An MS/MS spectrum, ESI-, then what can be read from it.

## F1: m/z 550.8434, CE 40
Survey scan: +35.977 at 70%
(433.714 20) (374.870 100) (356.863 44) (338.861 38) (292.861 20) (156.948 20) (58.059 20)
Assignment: Reads as inorganic or metal-containing ion. Confidence 0.80. Eluted at 1049 s.

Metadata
MS platform: Thermo Q Exactive HF-X Orbitrap
Preparation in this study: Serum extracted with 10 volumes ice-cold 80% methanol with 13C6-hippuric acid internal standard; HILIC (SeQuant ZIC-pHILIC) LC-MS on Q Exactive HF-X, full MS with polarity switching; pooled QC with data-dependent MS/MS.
Run type: pooled QC
Method: negative ion data-dependent MS/MS
Run details: material: Blood (serum); chromatography: HILIC; SeQuant ZIC- pHILIC (150 x 2.1mm,5um)
Data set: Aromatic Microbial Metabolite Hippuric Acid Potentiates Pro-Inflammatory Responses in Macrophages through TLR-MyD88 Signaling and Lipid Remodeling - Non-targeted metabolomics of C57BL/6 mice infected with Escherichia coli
